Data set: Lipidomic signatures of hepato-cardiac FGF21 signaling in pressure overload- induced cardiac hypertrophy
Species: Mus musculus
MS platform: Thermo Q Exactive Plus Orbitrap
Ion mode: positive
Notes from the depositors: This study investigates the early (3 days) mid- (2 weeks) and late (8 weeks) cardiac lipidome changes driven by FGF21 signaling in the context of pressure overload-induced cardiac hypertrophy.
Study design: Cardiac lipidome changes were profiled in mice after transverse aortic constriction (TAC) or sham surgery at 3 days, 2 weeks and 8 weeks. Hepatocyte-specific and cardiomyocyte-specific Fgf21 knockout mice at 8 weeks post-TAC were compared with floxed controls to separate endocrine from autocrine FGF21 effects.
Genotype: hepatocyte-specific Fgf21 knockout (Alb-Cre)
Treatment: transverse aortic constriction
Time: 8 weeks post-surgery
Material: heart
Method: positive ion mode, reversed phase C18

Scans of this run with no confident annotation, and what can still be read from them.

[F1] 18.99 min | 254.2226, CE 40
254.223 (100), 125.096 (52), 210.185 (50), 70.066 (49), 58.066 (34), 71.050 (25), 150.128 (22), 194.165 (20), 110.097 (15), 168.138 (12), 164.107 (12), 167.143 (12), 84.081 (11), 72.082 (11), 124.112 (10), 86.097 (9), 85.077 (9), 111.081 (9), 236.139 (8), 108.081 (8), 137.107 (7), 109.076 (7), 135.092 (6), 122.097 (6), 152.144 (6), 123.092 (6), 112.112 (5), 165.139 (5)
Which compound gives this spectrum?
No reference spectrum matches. Formula: undetermined. By mass alone: 137.107 C8H13N2+, 125.096 C8H13O+, 124.112 C8H14N+, 123.092 C7H11N2+, 112.112 C7H14N+, 111.081 C7H11O+, 110.097 C7H12N+, 109.076 C6H9N2+, 108.081 C7H10N+, 86.097 C5H12N+, 85.077 C4H9N2+, 84.081 C5H10N+, 72.082 C4H10N+, 71.050 C4H7O+, 70.066 C4H8N+. The spectrum may be mixed.

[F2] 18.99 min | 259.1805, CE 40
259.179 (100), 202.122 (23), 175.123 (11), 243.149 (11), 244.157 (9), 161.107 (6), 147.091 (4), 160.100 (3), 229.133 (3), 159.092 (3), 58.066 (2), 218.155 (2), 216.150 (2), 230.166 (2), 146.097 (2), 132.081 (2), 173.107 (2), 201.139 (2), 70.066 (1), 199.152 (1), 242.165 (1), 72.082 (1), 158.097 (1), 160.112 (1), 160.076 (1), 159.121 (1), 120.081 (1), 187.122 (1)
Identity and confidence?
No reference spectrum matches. Formula: undetermined. By mass alone: 159.092 C10H11N2+, 158.097 C11H12N+, 146.097 C10H12N+, 132.081 C9H10N+, 72.082 C4H10N+, 70.066 C4H8N+.

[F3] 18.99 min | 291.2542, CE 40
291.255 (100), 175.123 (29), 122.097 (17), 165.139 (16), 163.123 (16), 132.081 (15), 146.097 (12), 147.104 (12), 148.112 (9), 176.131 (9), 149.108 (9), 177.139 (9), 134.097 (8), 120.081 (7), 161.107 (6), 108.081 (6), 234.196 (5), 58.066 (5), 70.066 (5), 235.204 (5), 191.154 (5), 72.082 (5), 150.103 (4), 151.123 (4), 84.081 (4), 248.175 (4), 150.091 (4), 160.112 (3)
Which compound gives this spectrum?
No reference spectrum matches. Formula: undetermined. By mass alone: 150.103 C8H12N3+, 149.108 C9H13N2+, 146.097 C10H12N+, 132.081 C9H10N+, 108.081 C7H10N+, 84.081 C5H10N+, 72.082 C4H10N+, 70.066 C4H8N+. The spectrum may be mixed.

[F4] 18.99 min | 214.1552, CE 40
214.156 (100, C10H20N3O2+ precursor), 99.081 (34, C6H11O+), 58.066 (33, C3H8N+), 84.082 (28, C5H10N+), 154.123 (21, C9H16NO+ loss of CH4N2O), 196.145 (12, C10H18N3O+ loss of H2O), 196.170 (10), 86.097 (9, C5H12N+), 70.066 (9, C4H8N+), 121.102 (7, C9H13+ loss of CH7N3O2), 72.082 (7, C4H10N+), 153.102 (6, C8H13N2O+ loss of C2H7NO), 141.127 (6, C9H17O+ loss of CH3N3O), 111.081 (6, C7H11O+), 98.097 (6, C6H12N+), 99.091 (5, C5H11N2+), 154.134 (5, C8H16N3+ loss of C2H4O2), 113.071 (4, C5H9N2O+), 128.107 (4, C7H14NO+ loss of C3H6N2O), 56.051 (4, C3H6N+), 85.077 (4, C4H9N2+), 139.112 (4, C9H15O+ loss of CH5N3O), 157.097 (4, C7H13N2O2+ loss of C3H7N), 55.055 (4, C4H7+), 130.050 (3), 158.105 (3), 85.066 (3, C5H9O+), 93.070 (3, C7H9+)
Identity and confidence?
Ion formula probably C10H20N3O2+. Confidence 0.76. The spectrum may be mixed.

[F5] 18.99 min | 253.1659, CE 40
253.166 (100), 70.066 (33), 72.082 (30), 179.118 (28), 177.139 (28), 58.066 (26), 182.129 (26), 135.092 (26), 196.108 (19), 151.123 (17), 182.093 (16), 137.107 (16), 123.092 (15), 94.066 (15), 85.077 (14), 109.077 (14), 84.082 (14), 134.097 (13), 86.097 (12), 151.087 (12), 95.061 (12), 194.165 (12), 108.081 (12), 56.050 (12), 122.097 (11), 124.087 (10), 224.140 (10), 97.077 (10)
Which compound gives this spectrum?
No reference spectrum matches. Formula: undetermined. By mass alone: 137.107 C8H13N2+, 124.087 C6H10N3+, 123.092 C7H11N2+, 109.077 C6H9N2+, 108.081 C7H10N+, 97.077 C5H9N2+, 95.061 C5H7N2+, 94.066 C6H8N+, 86.097 C5H12N+, 85.077 C4H9N2+, 84.082 C5H10N+, 72.082 C4H10N+, 70.066 C4H8N+. The spectrum may be mixed.

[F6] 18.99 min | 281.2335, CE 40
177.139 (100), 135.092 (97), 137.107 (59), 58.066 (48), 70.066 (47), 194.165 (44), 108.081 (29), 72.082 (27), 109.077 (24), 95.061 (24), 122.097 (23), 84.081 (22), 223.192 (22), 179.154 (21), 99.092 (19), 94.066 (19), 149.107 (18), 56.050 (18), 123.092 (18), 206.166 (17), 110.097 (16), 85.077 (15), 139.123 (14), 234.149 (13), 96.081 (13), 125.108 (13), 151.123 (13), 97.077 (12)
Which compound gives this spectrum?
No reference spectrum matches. Formula: undetermined. By mass alone: 125.108 C7H13N2+, 123.092 C7H11N2+, 110.097 C7H12N+, 109.077 C6H9N2+, 108.081 C7H10N+, 99.092 C5H11N2+, 97.077 C5H9N2+, 96.081 C6H10N+, 95.061 C5H7N2+, 94.066 C6H8N+, 85.077 C4H9N2+, 84.081 C5H10N+, 72.082 C4H10N+, 70.066 C4H8N+. The spectrum may be mixed.

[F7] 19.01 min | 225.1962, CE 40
58.066 (100, C3H8N+), 84.081 (64, C5H10N+), 225.198 (60, C13H25N2O+ precursor), 168.138 (60, C10H18NO+ loss of C3H7N), 70.066 (46, C4H8N+), 125.096 (42, C8H13O+), 139.123 (28, C8H15N2+ loss of C5H10O), 164.143 (28, C11H18N+ loss of C2H7NO), 124.112 (25, C8H14N+), 151.123 (24, C9H15N2+ loss of C4H10O), 182.154 (23), 207.186 (20), 137.108 (20, C8H13N2+ loss of C5H12O), 179.154 (18, C11H19N2+ loss of C2H6O), 191.154 (17), 150.128 (17, C10H16N+ loss of C3H9NO), 72.082 (16, C4H10N+), 122.097 (16), 110.097 (16, C7H12N+), 98.097 (15, C6H12N+), 149.108 (15), 85.089 (15), 86.097 (15, C5H12N+), 123.092 (13, C7H11N2+), 108.081 (13, C7H10N+), 111.081 (12, C7H11O+), 87.092 (11, C4H11N2+), 208.116 (11)
Best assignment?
Ion formula probably C13H25N2O+. The call may need more than this one scan. Confidence 0.80. The spectrum may be mixed.

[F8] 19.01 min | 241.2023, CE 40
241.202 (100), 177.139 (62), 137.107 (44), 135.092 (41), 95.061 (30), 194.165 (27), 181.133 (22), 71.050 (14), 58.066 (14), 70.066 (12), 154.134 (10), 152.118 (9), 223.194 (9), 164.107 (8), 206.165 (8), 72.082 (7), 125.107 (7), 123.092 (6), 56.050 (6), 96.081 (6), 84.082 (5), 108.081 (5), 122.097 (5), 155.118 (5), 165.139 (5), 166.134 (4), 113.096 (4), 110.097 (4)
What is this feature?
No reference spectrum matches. Formula: undetermined. Neutral losses: H2O + NH3 to 206.165. By mass alone: 165.139 C10H17N2+, 137.107 C8H13N2+, 125.107 C7H13N2+, 123.092 C7H11N2+, 110.097 C7H12N+, 108.081 C7H10N+, 96.081 C6H10N+, 95.061 C5H7N2+, 84.082 C5H10N+, 72.082 C4H10N+, 70.066 C4H8N+.
